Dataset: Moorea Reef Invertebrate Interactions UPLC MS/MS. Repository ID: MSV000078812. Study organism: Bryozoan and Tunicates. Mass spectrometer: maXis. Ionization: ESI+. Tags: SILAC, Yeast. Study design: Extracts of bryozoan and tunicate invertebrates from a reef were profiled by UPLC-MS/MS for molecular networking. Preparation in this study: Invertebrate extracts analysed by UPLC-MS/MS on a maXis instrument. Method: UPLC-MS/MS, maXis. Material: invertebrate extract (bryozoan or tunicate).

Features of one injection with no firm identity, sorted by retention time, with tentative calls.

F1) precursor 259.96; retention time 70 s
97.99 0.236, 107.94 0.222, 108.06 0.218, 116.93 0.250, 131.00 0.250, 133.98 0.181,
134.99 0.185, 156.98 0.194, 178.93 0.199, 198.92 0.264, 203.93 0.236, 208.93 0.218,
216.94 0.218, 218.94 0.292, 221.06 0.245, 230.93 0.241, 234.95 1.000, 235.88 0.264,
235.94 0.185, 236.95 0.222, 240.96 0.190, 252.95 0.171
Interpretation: Reads as inorganic or metal-containing ion.

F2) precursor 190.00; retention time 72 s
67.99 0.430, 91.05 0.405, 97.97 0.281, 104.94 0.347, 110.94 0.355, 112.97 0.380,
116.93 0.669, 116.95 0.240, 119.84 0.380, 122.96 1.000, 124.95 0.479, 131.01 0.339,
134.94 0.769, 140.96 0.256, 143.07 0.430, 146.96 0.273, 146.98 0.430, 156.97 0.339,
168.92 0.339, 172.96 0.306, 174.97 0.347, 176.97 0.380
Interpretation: Reads as inorganic or metal-containing ion.

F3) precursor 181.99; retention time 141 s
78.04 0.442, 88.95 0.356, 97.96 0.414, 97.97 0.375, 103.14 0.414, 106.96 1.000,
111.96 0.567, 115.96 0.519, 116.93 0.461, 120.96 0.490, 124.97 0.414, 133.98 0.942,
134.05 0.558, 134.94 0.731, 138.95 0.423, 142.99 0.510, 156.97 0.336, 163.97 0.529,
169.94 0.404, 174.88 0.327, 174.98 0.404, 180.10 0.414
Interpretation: Reads as inorganic or metal-containing ion.

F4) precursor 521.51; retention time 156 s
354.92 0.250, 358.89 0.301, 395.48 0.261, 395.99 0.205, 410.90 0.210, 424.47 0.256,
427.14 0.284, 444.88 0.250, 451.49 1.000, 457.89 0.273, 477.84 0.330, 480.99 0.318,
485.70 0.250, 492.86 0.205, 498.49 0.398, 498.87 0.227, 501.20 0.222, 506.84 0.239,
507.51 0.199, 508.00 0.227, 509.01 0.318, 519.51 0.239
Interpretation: Reads as inorganic or metal-containing ion.

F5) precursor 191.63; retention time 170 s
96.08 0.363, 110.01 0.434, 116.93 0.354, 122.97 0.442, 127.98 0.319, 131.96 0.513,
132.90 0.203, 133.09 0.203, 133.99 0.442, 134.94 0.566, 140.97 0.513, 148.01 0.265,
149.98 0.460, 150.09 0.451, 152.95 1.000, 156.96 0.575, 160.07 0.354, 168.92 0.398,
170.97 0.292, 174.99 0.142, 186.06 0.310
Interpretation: Reads as inorganic or metal-containing ion.

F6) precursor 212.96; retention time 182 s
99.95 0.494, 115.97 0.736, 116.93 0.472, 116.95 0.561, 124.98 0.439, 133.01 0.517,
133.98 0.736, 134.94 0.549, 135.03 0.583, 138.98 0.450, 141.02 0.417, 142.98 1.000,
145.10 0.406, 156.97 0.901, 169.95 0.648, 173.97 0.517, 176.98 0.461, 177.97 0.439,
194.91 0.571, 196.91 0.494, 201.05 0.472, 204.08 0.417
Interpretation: Reads as inorganic or metal-containing ion.

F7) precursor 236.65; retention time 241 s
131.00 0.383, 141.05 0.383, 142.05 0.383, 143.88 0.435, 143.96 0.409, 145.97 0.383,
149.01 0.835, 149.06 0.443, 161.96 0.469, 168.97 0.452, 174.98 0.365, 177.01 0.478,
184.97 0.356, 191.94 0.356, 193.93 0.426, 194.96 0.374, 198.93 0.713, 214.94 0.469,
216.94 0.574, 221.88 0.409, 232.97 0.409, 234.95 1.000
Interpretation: Reads as inorganic or metal-containing ion.

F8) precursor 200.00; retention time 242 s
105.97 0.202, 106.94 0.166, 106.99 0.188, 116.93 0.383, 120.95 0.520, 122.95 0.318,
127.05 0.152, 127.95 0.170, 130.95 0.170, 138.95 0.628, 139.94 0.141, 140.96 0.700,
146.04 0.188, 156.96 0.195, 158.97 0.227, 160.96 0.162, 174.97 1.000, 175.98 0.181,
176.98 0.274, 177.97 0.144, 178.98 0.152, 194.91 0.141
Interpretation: Reads as inorganic or metal-containing ion.
